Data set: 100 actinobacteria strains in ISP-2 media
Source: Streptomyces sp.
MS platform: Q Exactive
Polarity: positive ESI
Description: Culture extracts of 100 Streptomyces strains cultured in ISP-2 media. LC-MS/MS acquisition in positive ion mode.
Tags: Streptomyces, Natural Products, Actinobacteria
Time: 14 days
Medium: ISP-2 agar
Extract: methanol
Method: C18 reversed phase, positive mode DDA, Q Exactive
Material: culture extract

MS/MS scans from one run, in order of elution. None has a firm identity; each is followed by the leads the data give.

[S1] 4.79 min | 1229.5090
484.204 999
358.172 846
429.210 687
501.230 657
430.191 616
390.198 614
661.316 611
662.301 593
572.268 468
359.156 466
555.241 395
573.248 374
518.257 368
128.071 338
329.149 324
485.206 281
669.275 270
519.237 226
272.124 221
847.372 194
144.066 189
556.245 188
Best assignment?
Small ions: 144.066 C6H10NO3+, 128.071 C6H10NO2+. No confident formula. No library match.

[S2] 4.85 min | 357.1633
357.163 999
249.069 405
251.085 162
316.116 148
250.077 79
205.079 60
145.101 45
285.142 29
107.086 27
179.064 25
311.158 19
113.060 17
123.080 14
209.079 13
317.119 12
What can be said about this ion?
Tentative composition C20H25N2O2S+.
Peak formulas, by exact mass: 107.086: C8H11+; 113.060: C6H9O2+; 145.101: C11H13+; 179.064: C9H11N2S+; 205.079: C11H13N2S+; 249.069: C12H13N2O2S+; 250.077: C12H14N2O2S+•; 251.085: C12H15N2O2S+; 285.142: C17H21N2S+; 311.158: C19H23N2S+; 357.163: precursor

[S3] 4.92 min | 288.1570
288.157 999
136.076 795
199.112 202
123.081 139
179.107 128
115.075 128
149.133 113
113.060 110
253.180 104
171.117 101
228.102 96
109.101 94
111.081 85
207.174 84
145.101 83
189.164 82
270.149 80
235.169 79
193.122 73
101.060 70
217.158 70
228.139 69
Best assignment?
Tentative composition C15H23NNaO3+.
Peak formulas, by exact mass: 101.060: C5H9O2+; 109.101: C8H13+; 111.081: C7H11O+; 113.060: C6H9O2+; 115.075: C6H11O2+; 123.081: C8H11O+; 136.076: C8H10NO+; 145.101: C11H13+; 149.133: C11H17+; 171.117: C13H15+; 179.107: C11H15O2+; 189.164: C14H21+; 193.122: C12H17O2+; 199.112: C14H15O+; 207.174: C14H23O+; 217.158: C15H21O+; 228.139: C15H18NO+; 235.169: C15H23O2+; 288.157: precursor

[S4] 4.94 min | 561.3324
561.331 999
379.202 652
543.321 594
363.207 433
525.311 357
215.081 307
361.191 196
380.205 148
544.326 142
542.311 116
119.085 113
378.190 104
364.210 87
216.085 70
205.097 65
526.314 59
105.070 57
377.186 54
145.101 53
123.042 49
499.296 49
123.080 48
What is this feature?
Tentative composition C34H45N2O5+.
Peak formulas, by exact mass: 105.070: C8H9+; 119.085: C9H11+; 123.080: C8H11O+; 145.101: C11H13+; 205.097: C11H13N2O2+; 215.081: C12H11N2O2+; 361.191: C23H25N2O2+; 363.207: C23H27N2O2+; 377.186: C23H25N2O3+; 379.202: C23H27N2O3+; 499.296: C32H39N2O3+; 525.311: C34H41N2O3+; 542.311: C34H42N2O4+•; 543.321: C34H43N2O4+; 561.331: precursor

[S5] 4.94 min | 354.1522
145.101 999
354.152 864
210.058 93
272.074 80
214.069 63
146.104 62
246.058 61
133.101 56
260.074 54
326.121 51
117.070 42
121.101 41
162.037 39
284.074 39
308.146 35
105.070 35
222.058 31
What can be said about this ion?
Tentative composition C21H24NO2S+.
Peak formulas, by exact mass: 117.070: C9H9+; 121.101: C9H13+; 133.101: C10H13+; 145.101: C11H13+; 210.058: C10H12NO2S+; 214.069: C13H12NS+; 246.058: C13H12NO2S+; 260.074: C14H14NO2S+; 272.074: C15H14NO2S+; 326.121: C19H20NO2S+; 354.152: precursor

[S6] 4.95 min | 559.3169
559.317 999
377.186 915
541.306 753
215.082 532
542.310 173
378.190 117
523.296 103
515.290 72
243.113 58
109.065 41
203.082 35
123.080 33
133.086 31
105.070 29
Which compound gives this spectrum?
Tentative composition C34H43N2O5+.
Peak formulas, by exact mass: 109.065: C7H9O+; 215.082: C12H11N2O2+; 243.113: C14H15N2O2+; 377.186: C23H25N2O3+; 515.290: C32H39N2O4+; 523.296: C34H39N2O3+; 541.306: C34H41N2O4+; 559.317: precursor

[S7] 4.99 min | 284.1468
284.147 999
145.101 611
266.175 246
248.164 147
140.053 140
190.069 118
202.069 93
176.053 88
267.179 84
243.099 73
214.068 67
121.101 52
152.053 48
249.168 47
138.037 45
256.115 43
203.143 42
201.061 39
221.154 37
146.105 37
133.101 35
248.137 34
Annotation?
Tentative composition C18H22NS+.
Peak formulas, by exact mass: 121.101: C9H13+; 133.101: C10H13+; 138.037: C7H8NS+; 140.053: C7H10NS+; 145.101: C11H13+; 152.053: C8H10NS+; 176.053: C10H10NS+; 190.069: C11H12NS+; 202.069: C12H12NS+; 214.068: C13H12NS+; 256.115: C16H18NS+; 284.147: precursor

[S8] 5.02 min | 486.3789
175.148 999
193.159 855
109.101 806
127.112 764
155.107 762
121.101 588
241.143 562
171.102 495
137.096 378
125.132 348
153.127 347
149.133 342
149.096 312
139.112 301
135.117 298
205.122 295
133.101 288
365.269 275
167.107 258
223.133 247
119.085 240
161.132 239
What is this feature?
Tentative composition C27H52NO6+.
Peak formulas, by exact mass: 109.101: C8H13+; 119.085: C9H11+; 121.101: C9H13+; 125.132: C9H17+; 127.112: C8H15O+; 133.101: C10H13+; 135.117: C10H15+; 137.096: C9H13O+; 139.112: C9H15O+; 149.096: C10H13O+; 149.133: C11H17+; 153.127: C10H17O+; 155.107: C9H15O2+; 161.132: C12H17+; 167.107: C10H15O2+; 171.102: C9H15O3+; 175.148: C13H19+; 193.159: C13H21O+; 205.122: C13H17O2+; 223.133: C13H19O3+; 241.143: C13H21O4+
